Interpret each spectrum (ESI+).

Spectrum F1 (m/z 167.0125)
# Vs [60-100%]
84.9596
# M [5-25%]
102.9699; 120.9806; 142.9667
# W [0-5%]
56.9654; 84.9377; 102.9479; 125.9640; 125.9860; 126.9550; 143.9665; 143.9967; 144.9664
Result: Likely inorganic or metal-containing ion. Confidence 0.80. Retention 585 s.

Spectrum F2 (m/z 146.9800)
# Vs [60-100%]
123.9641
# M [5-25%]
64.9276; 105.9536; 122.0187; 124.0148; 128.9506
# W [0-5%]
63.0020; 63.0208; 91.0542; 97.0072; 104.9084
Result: Likely inorganic or metal-containing ion. A better scan would help confirm this. Confidence 0.78. Retention 599 s.

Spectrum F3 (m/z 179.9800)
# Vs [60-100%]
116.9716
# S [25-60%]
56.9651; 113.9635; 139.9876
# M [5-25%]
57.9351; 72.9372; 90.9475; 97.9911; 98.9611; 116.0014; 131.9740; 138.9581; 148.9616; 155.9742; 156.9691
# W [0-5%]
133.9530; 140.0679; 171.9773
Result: Likely inorganic or metal-containing ion. Confidence 0.80. Retention 609 s.

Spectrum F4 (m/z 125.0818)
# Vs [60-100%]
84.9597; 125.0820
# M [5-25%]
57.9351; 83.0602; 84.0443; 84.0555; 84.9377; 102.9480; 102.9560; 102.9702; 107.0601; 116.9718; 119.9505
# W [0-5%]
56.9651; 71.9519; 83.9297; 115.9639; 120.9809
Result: Best ion formula, uncertain: C5H9N4+. Retention 615 s.

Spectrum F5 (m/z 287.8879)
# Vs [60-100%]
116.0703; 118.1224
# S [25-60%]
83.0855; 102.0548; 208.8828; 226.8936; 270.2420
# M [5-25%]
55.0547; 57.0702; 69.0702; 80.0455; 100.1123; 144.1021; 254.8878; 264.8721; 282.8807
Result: Not annotated. Retention 620 s.

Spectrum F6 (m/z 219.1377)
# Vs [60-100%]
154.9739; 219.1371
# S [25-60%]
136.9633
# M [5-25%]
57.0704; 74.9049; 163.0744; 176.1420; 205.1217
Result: Ion formula C14H19O2+; adduct and structure open. A better scan would help confirm this. Retention 623 s.

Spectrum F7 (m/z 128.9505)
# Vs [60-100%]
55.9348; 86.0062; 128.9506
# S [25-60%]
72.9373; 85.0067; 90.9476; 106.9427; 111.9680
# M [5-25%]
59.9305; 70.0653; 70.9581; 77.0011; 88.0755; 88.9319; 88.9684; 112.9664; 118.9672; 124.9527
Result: Likely inorganic or metal-containing ion. Confidence 0.80. Retention 624 s.

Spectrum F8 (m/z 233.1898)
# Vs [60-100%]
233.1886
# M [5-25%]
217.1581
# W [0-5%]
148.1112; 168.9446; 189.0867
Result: Ion C16H25O+, likely [M+H]+ of C16H24O; structure open. Confidence 0.83. Retention 628 s.
Possible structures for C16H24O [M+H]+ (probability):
1-(2,6,6-Trimethyl-2-cyclohexen-1-yl)-1,6-heptadien-3-one, C=CCCC(=O)C=CC1C(C)=CCCC1(C)C 0.28
something else 0.72
Assigned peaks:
217.1581 C15H21O+ (loss of CH4)
233.1886 C16H25O+ (precursor)

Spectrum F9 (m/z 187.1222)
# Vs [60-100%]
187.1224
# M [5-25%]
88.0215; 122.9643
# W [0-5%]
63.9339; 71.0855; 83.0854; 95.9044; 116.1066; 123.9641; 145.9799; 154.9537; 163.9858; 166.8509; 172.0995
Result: Unknown. Retention 640 s.

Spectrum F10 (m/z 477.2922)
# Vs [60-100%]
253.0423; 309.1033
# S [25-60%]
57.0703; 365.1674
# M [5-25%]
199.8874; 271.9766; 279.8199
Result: Best ion formula, uncertain: C28H43FO3P+. Confidence 0.62. Retention 666 s.
Possible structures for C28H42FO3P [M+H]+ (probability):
CC(C)(C)c1ccc(OP(=O)(F)Oc2ccc(C(C)(C)C)cc2C(C)(C)C)c(C(C)(C)C)c1 0.31
something else 0.69
Assigned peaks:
57.0703 C4H9+
365.1674 C20H27FO3P+

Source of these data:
Acquired on: Q Exactive
Method: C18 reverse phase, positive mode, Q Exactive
Run type: blank
Data set: CMI - SEED - Cecum Metabolomics
Tags: rat, cecum, SEED, CMI
